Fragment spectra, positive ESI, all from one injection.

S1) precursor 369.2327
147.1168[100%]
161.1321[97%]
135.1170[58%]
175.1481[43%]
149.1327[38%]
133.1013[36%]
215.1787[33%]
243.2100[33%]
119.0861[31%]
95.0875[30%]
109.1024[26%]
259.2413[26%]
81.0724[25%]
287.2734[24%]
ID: Small ions: 161.1321 C12H17+, 149.1327 C11H17+, 147.1168 C11H15+, 135.1170 C10H15+, 133.1013 C10H13+, 119.0861 C9H11+. Ranked ion formulas (unconfirmed): C25H34Cl+ (82% of fragment height). RT = 10.7 min

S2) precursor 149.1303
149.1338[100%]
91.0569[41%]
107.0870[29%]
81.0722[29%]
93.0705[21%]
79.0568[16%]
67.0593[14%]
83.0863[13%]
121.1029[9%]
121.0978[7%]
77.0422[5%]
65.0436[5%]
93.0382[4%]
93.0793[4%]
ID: Small ions: 83.0863 C6H11+. RT = 10.9 min

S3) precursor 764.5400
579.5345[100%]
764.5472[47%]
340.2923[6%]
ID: Ion formula probably C40H79NO10P+. Class: Glycerophospholipids. (p = 0.90). RT = 8.4 min.
Peaks:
  579.5345 = C37H71O4+
  764.5472 = C40H79NO10P+ precursor

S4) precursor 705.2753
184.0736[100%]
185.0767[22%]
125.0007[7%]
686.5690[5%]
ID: Unknown. RT = 5.8 min

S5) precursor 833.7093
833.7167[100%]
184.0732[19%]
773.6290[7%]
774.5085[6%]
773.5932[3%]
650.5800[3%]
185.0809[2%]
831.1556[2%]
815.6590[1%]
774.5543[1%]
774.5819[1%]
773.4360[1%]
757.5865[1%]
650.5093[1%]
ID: Likely the lipid PC O-39:1 (C47H94NO7P, [M+NH4]+). (p = 0.80). RT = 9.0 min.
Peaks:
  184.0732 = C5H15NO4P+
  185.0809 = C9H13O4+
  650.5093 = C35H73NO7P+
  833.7167 = C47H98N2O7P+ precursor

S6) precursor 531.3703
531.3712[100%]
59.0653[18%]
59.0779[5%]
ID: Ion formula probably C31H52N2O3P+. Another ion of the same compound would help confirm this. RT = 4.6 min

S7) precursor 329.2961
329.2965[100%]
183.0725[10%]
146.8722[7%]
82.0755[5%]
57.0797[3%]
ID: Ion formula probably C20H42OP+. Another ion of the same compound would help confirm this. RT = 3.2 min

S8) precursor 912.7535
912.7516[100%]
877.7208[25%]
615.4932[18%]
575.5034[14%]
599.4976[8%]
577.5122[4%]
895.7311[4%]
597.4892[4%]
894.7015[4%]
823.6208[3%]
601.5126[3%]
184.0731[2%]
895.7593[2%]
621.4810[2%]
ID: Ion formula probably C57H100NO7+. Class: Glycerolipids. The selected precursor is its M+2 isotope peak. (p = 0.88). RT = 9.1 min

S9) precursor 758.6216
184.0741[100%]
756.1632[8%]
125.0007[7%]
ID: Likely the lipid SM 38:2;O2 (C43H85N2O6P, [M+H]+). The selected precursor is its M+1 isotope peak. (p = 0.75). RT = 6.1 min

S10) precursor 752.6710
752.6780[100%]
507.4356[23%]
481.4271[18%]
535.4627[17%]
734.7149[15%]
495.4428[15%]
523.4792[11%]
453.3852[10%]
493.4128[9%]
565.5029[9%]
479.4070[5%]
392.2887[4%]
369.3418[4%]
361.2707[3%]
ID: Composition C46H90NO6+; not identified further. RT = 9.7 min

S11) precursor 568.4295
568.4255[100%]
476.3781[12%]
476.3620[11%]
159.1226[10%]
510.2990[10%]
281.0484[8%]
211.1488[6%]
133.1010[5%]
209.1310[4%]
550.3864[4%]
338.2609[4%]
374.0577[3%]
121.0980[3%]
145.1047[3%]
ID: Small ions: 133.1010 C10H13+. RT = 4.4 min

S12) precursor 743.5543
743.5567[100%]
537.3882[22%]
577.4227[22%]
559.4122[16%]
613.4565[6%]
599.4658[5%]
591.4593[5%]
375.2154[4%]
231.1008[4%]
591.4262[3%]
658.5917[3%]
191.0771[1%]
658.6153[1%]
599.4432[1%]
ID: Ranked ion formulas (unconfirmed): C44H75N2O7+ (88% of fragment height). RT = 8.6 min

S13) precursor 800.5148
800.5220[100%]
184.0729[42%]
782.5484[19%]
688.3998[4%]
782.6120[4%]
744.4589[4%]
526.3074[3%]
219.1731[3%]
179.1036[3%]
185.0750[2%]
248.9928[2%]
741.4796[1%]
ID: Ion formula probably C44H76NNaO8P+. Another ion of the same compound would help confirm this. (p = 0.78). RT = 5.1 min.
Peaks:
  179.1036 = C9H16NaO2+
  219.1731 = C13H24NaO+
  526.3074 = C29H46NNaO4P+
  744.4589 = C40H68NNaO8P+
  800.5220 = C44H76NNaO8P+ precursor

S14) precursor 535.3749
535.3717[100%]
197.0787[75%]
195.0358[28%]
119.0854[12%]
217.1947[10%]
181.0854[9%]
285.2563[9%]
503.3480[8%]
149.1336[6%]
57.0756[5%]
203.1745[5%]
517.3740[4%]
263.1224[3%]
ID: Precursor loses CH4O to 503.3480. Small ions: 119.0854 C9H11+. RT = 10.0 min

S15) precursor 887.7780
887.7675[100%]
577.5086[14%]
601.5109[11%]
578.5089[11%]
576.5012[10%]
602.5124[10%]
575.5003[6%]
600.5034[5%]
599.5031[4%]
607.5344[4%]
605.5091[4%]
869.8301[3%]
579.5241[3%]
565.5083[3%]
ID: Ion formula probably C55H103N2O6+. Another ion of the same compound would help confirm this. (p = 0.74). RT = 10.2 min.
Peaks:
  575.5003 = C32H67N2O6+
  576.5012 = C36H66NO4+
  577.5086 = C36H67NO4+•
  602.5124 = C38H68NO4+

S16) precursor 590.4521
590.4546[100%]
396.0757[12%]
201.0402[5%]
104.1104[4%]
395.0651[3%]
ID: Ion formula probably C32H65NO6P+. RT = 4.6 min

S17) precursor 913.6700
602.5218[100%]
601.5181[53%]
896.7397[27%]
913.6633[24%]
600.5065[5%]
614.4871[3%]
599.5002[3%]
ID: Ion formula probably C57H94KO6+. RT = 9.7 min.
Peaks:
  601.5181 = C39H69O4+
  602.5218 = C41H71K+•
  913.6633 = C57H94KO6+ precursor

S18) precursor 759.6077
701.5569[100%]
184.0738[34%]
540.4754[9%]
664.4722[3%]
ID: Ranked ion formulas (unconfirmed): C42H83N2O9+ (88% of fragment height). RT = 5.3 min

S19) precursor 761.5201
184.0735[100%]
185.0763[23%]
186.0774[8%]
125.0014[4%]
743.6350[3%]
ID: Likely the lipid SM 38:8;O3 (C43H73N2O7P, [M+H]+). (p = 0.74). RT = 7.1 min.
Peaks:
  184.0735 = C5H15NO4P+

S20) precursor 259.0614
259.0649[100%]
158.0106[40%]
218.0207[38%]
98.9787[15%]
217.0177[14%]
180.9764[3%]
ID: Probably not a sample metabolite as such: iron adduct ion, FeC13H17NO+. (p = 0.67). RT = 10.8 min

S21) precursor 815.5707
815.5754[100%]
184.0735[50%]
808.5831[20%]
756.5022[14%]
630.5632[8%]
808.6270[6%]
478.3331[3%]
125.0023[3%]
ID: Ion formula probably C47H80N2O7P+. Another ion of the same compound would help confirm this. (p = 0.62). RT = 6.5 min.
Peaks:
  184.0735 = C5H15NO4P+
  478.3331 = C31H44NO3+
  630.5632 = C44H72NO+
  815.5754 = C47H80N2O7P+ precursor

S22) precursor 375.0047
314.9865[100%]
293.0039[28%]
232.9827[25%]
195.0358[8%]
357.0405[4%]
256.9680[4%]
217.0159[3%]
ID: Likely inorganic or metal-containing ion. (p = 0.80). RT = 13.2 min

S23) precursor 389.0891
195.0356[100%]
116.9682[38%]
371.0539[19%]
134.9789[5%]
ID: Tentatively CCOc1ccc2nc(NC(=O)c3ccc4nc(C(F)F)[nH]c4c3)sc2c1 (C18H14F2N4O2S, [M+H]+). A better scan would help confirm this. (p = 0.53). RT = 3.7 min.
Peaks:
  116.9682 = C3FNOS+•
  371.0539 = C18H11F2N3O2S+•
Possible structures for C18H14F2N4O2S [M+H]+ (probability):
  CCOc1ccc2nc(NC(=O)c3ccc4nc(C(F)F)[nH]c4c3)sc2c1 53%
  none of these 47%

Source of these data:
Organism listed for the study: Homo sapiens/Rattus norvegicus
Study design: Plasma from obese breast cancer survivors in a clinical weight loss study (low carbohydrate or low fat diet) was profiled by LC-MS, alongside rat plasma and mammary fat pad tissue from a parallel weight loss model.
Run details: method: QTOF positive mode
Dataset: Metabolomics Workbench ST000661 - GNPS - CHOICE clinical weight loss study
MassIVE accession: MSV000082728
